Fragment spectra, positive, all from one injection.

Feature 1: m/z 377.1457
• 377.1446=999 <C17H21N4O6+ precursor>
• 243.0859=339
• 172.0864=170 <C10H10N3+>
• 216.0770=119 <C11H10N3O2+>
• 244.0907=82
• 136.0750=77 <C8H10NO+>
• 135.0895=73
• 263.1358=70
• 129.1040=67
• 234.1242=63 <C12H16N3O2+>
• 195.1062=62
• 201.1216=59
• 181.0955=57
• 259.1631=57
• 341.2084=57
• 323.1956=56
• 123.0430=55
• 198.0664=55 <C11H8N3O+>
• 229.0982=55 <C13H13N2O2+>
• 200.0817=54 <C11H10N3O+>
• 351.6610=54
• 359.1353=53 <C17H19N4O5+>
• 120.0794=51
• 193.0892=51 <C14H11N+•>
• 156.0770=48 <C6H10N3O2+>
• 375.2207=48
• 186.1104=47
• 173.0899=41
• 247.0764=41
• 139.0848=40
• 262.1101=40
• 159.0941=38
• 194.0905=38
• 170.0590=38 <C11H8NO+>
• 145.0477=37
• 247.1080=36 <C13H15N2O3+>
Assignment: Tentatively Riboflavin, Cc1cc2nc3c(=O)[nH]c(=O)nc-3n(CC(O)C(O)C(O)CO)c2cc1C (C17H20N4O6, [M+H]+). Class: Pteridines and derivatives. It comes off at 3.3 min.
Chance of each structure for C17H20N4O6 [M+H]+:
Riboflavin, Cc1cc2nc3c(=O)[nH]c(=O)nc-3n(CC(O)C(O)C(O)CO)c2cc1C: 67%
Cc1cc2nc(-c3nnco3)c(=O)n(CC(O)C(O)C(O)CO)c2cc1C: 8%
Cc1cc2nc3[nH]c(=O)n(CC(O)C(O)C(O)CO)c(=O)c3nc2cc1C: 5%
Cc1cccc2c1nc1c(=O)n(C)c(=O)nc-1n2CC(O)C(O)C(O)CO: 4%
other: 16%

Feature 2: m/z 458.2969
• 228.1345=999 <C10H18N3O3+>
• 341.2162=682 <C16H29N4O4+>
• 458.2985=285 <C21H40N5O6+ precursor>
• 231.1721=224 <C14H21N3+•>
• 117.1032=223 <C5H13N2O+>
• 196.1444=207 <C10H18N3O+>
• 211.1088=189 <C10H15N2O3+>
• 456.2454=189
• 136.0744=172 <C6H8N4+•>
• 197.1279=155 <C10H17N2O2+>
• 337.1803=155
• 229.1396=149
• 342.2140=144 <C15H28N5O4+>
• 178.0852=137
• 194.0821=137 <C10H12NO3+>
• 120.0787=136
• 215.1376=132
• 204.1048=122
• 152.0717=101 <C8H10NO2+>
• 236.1282=98 <C13H18NO3+>
• 295.1611=91 <C10H23N4O6+>
• 341.2547=89 <C17H33N4O3+>
• 200.1374=85
• 201.1195=78
• 224.1380=78 <C11H18N3O2+>
• 119.0511=75
• 173.1297=73
• 195.0798=72 <C14H11O+>
• 166.0833=70
• 130.0884=66
• 373.1840=66
• 232.1727=65
• 118.0858=62 <C5H12NO2+>
• 214.1521=61
• 441.2206=61
• 324.1859=60 <C11H26N5O6+>
Assignment: Best ion formula, uncertain: C21H40N5O6+. It comes off at 3.5 min.

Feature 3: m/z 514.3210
• 187.1078=999 <C8H15N2O3+>
• 514.3231=141 <C24H44N5O7+ precursor>
• 300.1922=134 <C14H26N3O4+>
• 310.2115=108 <C16H28N3O3+>
• 197.1275=105 <C10H17N2O2+>
• 187.1436=78 <C9H19N2O2+>
• 188.1107=76
• 215.1379=50 <C10H19N2O3+>
• 311.2152=33
• 169.1321=31
• 185.1329=29
• 183.1503=27
• 190.0854=23
• 229.1577=23
• 189.1194=23
• 136.0751=23
• 229.1211=21
• 269.1349=21
• 425.2699=21
• 198.1284=20
• 329.2222=20
Assignment: C24H44N5O7+; most likely C24H43N5O7 as [M+H]+. No structure assigned. It comes off at 3.6 min.

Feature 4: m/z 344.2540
• 213.1607=999 <C11H21N2O2+>
• 185.1653=904 <C10H21N2O+>
• 231.1696=201 <C11H23N2O3+>
• 214.1628=172
• 344.2571=136 <C17H34N3O4+ precursor>
• 186.1670=134
• 120.0807=93 <C8H10N+>
• 245.1904=91
• 211.1448=88 <C11H19N2O2+>
• 342.2387=83
• 128.0671=53
• 203.0818=51
• 229.1516=51
• 136.0741=41
• 199.1804=39
• 230.1370=38
• 183.1501=36
• 132.1042=34
• 183.1010=32
• 246.1911=31
• 288.2103=31
• 313.1413=30
• 143.1218=28
Assignment: [M+H]+ of C17H33N3O4; a weak lead is Ile-Val-Leu, CCC(C)C(N)C(=O)NC(C(=O)NC(CC(C)C)C(=O)O)C(C)C or something close to it. Class: Polypeptides. It comes off at 3.6 min.

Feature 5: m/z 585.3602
• 383.2637=999
• 203.1013=695
• 284.1974=541 <C14H26N3O3+>
• 171.1135=384 <C8H15N2O2+>
• 143.1171=342 <C7H15N2O+>
• 187.1071=276 <C8H15N2O3+>
• 585.3621=215 <C27H49N6O8+ precursor>
• 185.1650=211 <C10H21N2O+>
• 355.2726=197
• 213.1598=191 <C11H21N2O2+>
• 384.2688=184
• 285.1983=182
• 244.1290=160 <C10H18N3O4+>
• 198.1300=150
• 215.1394=130 <C10H19N2O3+>
• 133.0645=118 <C9H9O+>
• 144.1209=117
• 397.2781=112
• 371.2272=105
• 583.3741=102
• 273.1766=99
• 342.2010=98 <C16H28N3O5+>
• 207.1177=96 <C16H15+>
• 341.2228=96
• 336.1881=90 <C12H26N5O6+>
• 199.1811=89 <C11H23N2O+>
• 272.1754=82 <C16H22N3O+>
• 583.2684=75
• 353.2174=73
• 470.2658=70 <C26H36N3O5+>
• 356.2771=69
• 254.1498=68 <C12H20N3O3+>
• 302.1726=65
• 155.0826=59
• 120.0805=58 <C8H10N+>
• 245.1176=57 <C15H17O3+>
Assignment: Best ion formula, uncertain: C27H49N6O8+. It comes off at 3.7 min.

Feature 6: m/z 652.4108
• 652.4082=999 <C28H62NO15+ precursor>
• 635.3831=523 <C28H59O15+>
• 133.0851=380 <C6H13O3+>
• 636.3884=165
• 177.1113=136 <C8H17O4+>
• 186.0916=135 <C12H12NO+>
• 221.1396=106 <C10H21O5+>
• 244.1308=88
• 147.1114=85
• 427.2459=77
• 182.0828=74
• 496.2412=74
• 261.1316=70 <C12H21O6+>
• 177.0590=59
• 256.1000=56
• 129.1044=55
• 240.1355=53 <C13H20O4+•>
• 592.3753=52
• 187.1078=50
• 199.0776=49
• 309.1908=49 <C14H29O7+>
Assignment: Best ion formula, uncertain: C28H62NO15+. Class: Organooxygen compounds. It comes off at 3.7 min.

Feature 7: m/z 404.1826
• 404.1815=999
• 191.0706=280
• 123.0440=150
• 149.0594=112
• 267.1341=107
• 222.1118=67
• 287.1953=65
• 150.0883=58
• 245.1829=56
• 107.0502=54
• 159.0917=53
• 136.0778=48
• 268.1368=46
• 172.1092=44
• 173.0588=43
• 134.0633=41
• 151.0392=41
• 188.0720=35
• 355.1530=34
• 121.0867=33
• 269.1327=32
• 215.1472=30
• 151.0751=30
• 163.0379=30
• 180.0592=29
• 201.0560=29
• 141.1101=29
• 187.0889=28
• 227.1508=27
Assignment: Fragments with one fitting formula: 159.0917 C10H11N2+, 121.0867 C5H13O3+, 107.0502 C7H7O+. It comes off at 3.7 min.

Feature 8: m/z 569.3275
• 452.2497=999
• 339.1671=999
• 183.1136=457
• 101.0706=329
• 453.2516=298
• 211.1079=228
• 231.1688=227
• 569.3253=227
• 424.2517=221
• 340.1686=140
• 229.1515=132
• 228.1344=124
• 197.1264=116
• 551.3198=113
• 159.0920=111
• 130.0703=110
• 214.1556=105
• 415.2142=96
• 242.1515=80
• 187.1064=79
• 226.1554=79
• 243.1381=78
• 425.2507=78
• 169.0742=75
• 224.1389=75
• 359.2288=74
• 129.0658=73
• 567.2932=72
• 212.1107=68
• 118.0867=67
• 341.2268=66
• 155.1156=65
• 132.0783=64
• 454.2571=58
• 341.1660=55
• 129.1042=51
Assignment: Fragments with one fitting formula: 118.0867 C5H12NO2+, 101.0706 C4H9N2O+. It comes off at 3.9 min.

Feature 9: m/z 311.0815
• 311.0810=999 <C12H15N4O4S+ precursor>
• 156.0770=571 <C6H10N3O2+ (piece *Nc1cc(OC)nc(OC)n1)>
• 156.0113=233 <C6H6NO2S+ (piece *S(=O)(=O)c1ccc(N)cc1)>
• 108.0443=191 <C6H6NO+>
• 245.1034=109 <C12H13N4O2+>
• 154.0616=85 <C6H8N3O2+ (piece *Nc1cc(OC)nc(OC)n1)>
• 155.0688=74 <C6H9N3O2+•>
• 141.0539=66 <C7H9O3+>
• 157.0797=60
• 173.0586=58
• 230.0793=38
• 166.0879=35
• 158.0031=30
• 127.0484=30
• 229.0683=29
• 190.0857=29 <C11H12NO2+>
• 218.0272=27 <C11H8NO2S+>
• 219.0180=25 <C5H7N4O4S+>
• 124.0766=24 <C7H10NO+>
• 257.1961=23
• 157.0144=23
• 130.0673=22
• 115.0416=19
• 92.0492=18
• 191.9840=17
• 175.0693=17
• 233.0883=16
• 273.1810=16
Assignment: [M+H]+ of C12H14N4O4S, probably Sulfadimethoxine, COc1cc(NS(=O)(=O)c2ccc(N)cc2)nc(OC)n1. Class: Benzene and substituted derivatives. It comes off at 4.2 min.
Chance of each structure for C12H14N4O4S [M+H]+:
Sulfadimethoxine, COc1cc(NS(=O)(=O)c2ccc(N)cc2)nc(OC)n1: 77%
sulphamoprine, COc1cc(OC)nc(NS(=O)(=O)c2ccc(N)cc2)n1: 9%
Sulfadoxine, COc1ncnc(NS(=O)(=O)c2ccc(N)cc2)c1OC: 5%
other: 9%

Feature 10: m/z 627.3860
• 229.1547=999 <C11H21N2O3+>
• 272.1768=523 <C16H22N3O+>
• 627.3855=286 <C33H51N6O6+ precursor>
• 159.0910=180 <C10H11N2+>
• 399.2377=155
• 328.2235=147 <C16H30N3O4+>
• 300.1711=118 <C17H22N3O2+>
• 230.1576=113
• 200.1425=107 <C14H18N+>
• 255.1483=102 <C16H19N2O+>
• 227.1543=100 <C15H19N2+>
• 400.2407=97
• 273.1776=96
• 184.1125=91 <C13H14N+>
• 197.1288=82 <C10H17N2O2+>
• 231.1618=72
• 180.1026=66 <C10H14NO2+>
• 144.0802=63 <C10H10N+>
• 130.0661=62 <C9H8N+>
• 132.0805=58 <C9H10N+>
• 187.0851=57
• 311.1556=52 <C22H19N2+>
• 143.1222=51
• 301.1505=50 <C12H21N4O5+>
• 129.1030=46 <C6H13N2O+>
• 354.2209=43
• 303.1645=39
• 394.2101=38
• 171.1174=36
• 173.1393=34
• 202.1331=32
Assignment: C33H51N6O6+; most likely C33H50N6O6 as [M+H]+. No structure assigned. Class: Polypeptides. A better scan would help confirm this. It comes off at 4.4 min.

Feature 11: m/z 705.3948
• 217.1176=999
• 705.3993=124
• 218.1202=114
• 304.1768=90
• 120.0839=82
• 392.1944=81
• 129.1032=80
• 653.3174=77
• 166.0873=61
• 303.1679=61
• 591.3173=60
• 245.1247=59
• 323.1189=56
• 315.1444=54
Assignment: Fragments with one fitting formula: 166.0873 C9H12NO2+, 129.1032 C6H13N2O+. It comes off at 4.4 min.

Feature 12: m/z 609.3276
• 180.1017=999 <C10H14NO2+>
• 303.1698=741 <C17H23N2O3+>
• 609.3272=215 <C33H45N4O7+ precursor>
• 181.1057=168
• 304.1736=146
• 484.2445=97 <C26H34N3O6+>
• 182.0865=92
• 124.0759=71 <C7H10NO+>
• 287.1400=62 <C16H19N2O3+>
• 607.3154=59
• 316.1733=59
• 301.1580=55 <C22H21O+>
• 485.2478=54
• 290.1030=51 <C15H16NO5+>
• 606.3312=49
• 343.1599=49 <C14H23N4O6+>
• 166.0908=47
• 439.1592=47 <C22H23N4O6+>
• 257.1270=43 <C15H17N2O2+>
• 277.1221=42 <C19H17O2+>
• 358.1861=41 <C17H28NO7+>
• 472.2388=39
• 138.0913=38
• 120.0838=38
• 361.1749=36
• 159.1160=32
• 482.1953=30
• 106.0694=28
• 159.0903=28
Assignment: C33H45N4O7+; most likely C33H44N4O7 as [M+H]+. No structure assigned. Class: Tetrapyrroles and derivatives. It comes off at 4.6 min.
Chance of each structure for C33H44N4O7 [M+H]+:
CCC1=C(C)C(Cc2[nH]c(Cc3[nH]c(CC4NC(=O)C(C)=C4CCO)c(C)c3CCC(=O)O)c(CCC(=O)O)c2C)NC1=O: 30%
CC=C1C(=O)NC(Cc2[nH]c(Cc3[nH]c(=CC4NC(=O)C(C)C4CC)c(=CO)c3CCC(=O)O)c(CCC(=O)O)c2C)C1C: 4%
CCC1C(=O)NC(Cc2[nH]c(Cc3[nH]c(C=C4NC(=O)C(C)C4CC)c(C)c3CCC(=O)O)c(CCC(=O)O)c2C)C1=CO: 4%
other: 62%

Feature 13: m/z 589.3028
• 589.3029=999 <C33H41N4O6+ precursor>
• 464.2183=450 <C26H30N3O5+>
• 348.2072=259 <C22H26N3O+>
• 465.2228=252 <C26H31N3O5+•>
• 346.1923=224 <C22H24N3O+>
• 406.2119=214 <C24H28N3O3+>
• 333.1837=158 <C23H25O2+>
• 392.1969=127 <C23H26N3O3+>
• 466.2301=121
• 405.2043=102
• 349.2094=91
• 421.2350=70
• 343.1656=58 <C19H23N2O4+>
• 347.1959=56
• 301.1543=55 <C17H21N2O3+>
• 407.2139=54
• 299.1394=49 <C17H19N2O3+>
• 447.2152=34 <C28H31O5+>
• 393.2004=28
• 334.1875=26
• 404.1969=24 <C24H26N3O3+>
• 388.1990=24
• 422.2365=22
• 448.2173=21
• 450.2029=20 <C25H28N3O5+>
• 467.2320=20
• 420.2271=19 <C25H30N3O3+>
• 255.1474=19 <C16H19N2O+>
• 344.1718=18
• 314.1623=17
• 211.1226=17
• 408.2193=17
• 350.2134=16
• 429.2061=16
• 332.1760=15
• 374.1833=14
Assignment: C33H41N4O6+; most likely C33H40N4O6 as [M+H]+. No structure assigned. Class: Tetrapyrroles and derivatives. It comes off at 4.7 min.
Chance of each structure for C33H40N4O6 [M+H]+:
CC=C1C(=CC2=NC(=Cc3[nH]c(CC4NC(=O)C(CC)=C4C)c(C)c3CCC(=O)O)C(CCC(=O)O)=C2C)NC(=O)C1C (in silico): 10%
other: 90%

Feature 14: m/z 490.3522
• 490.3508=999 <C29H48NO5+ precursor>
• 430.3297=357 <C27H44NO3+>
• 161.1327=228 <C12H17+>
• 273.2200=196 <C19H29O+>
• 412.3206=155 <C27H42NO2+>
• 472.3403=140 <C29H46NO4+>
• 488.2964=91
• 121.0644=90 <C8H9O+>
• 383.2928=87 <C26H39O2+>
• 120.0793=83
• 161.0971=80 <C11H13O+>
• 166.0855=80 <C9H12NO2+>
• 179.1037=77
• 431.3356=76
• 343.1660=75
• 274.2219=70
• 211.1248=63
• 432.3558=54
• 165.0849=52
Assignment: C29H48NO5+; most likely C29H47NO5 as [M+H]+. No structure assigned. Class: Steroids and steroid derivatives. It comes off at 4.7 min.
Chance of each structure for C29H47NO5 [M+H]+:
CC(=O)OC1CC(CO)CNC12OC1CC3C4CCC5CC(O)CCC5(C)C4CCC3(C)C1C2C (in silico): 15%
CC(=O)OC1CCC2(C)C(CCC3C2CCC2(C)C3CC3OC4(NCC(CO)CC4O)C(C)C32)C1 (in silico): 3%
other: 82%

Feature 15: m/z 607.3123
• 166.0863=999 <C9H12NO2+>
• 291.1703=902 <C16H23N2O3+>
• 180.1024=497 <C10H14NO2+>
• 607.3118=441 <C33H43N4O7+ precursor>
• 148.0753=377 <C9H10NO+>
• 303.1698=339 <C17H23N2O3+>
• 292.1740=177
• 301.1566=174
• 305.1475=168
• 468.2494=149 <C26H34N3O5+>
• 319.1627=149
• 343.1651=142 <C19H23N2O4+>
• 287.1372=141 <C16H19N2O3+>
• 344.1725=130
• 357.1444=115 <C19H21N2O5+>
• 482.2276=114 <C26H32N3O6+>
• 167.0880=96
• 304.1731=94
• 289.1527=89 <C16H21N2O3+>
• 359.1557=88 <C14H23N4O7+>
• 466.2394=76 <C31H32NO3+>
• 484.2370=71
• 231.1462=70
• 149.0783=67
• 273.1604=67 <C16H21N2O2+>
• 277.0882=63
• 358.1530=61 <C22H20N3O2+>
• 146.1116=60
• 306.1505=59
• 469.2540=59
• 292.2338=59
• 604.3607=53
• 299.1351=53 <C12H19N4O5+>
• 591.3031=53
• 470.2257=51 <C25H32N3O6+>
• 285.1709=45
Assignment: C33H43N4O7+; most likely C33H42N4O7 as [M+H]+. No structure assigned. Class: Tetrapyrroles and derivatives. It comes off at 4.8 min.

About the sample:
Sample origin: Homo sapiens
MS platform: maXis
Study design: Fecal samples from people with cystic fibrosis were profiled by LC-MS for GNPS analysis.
Clinical group: cystic fibrosis
Material: feces
Study: CF Fecal study
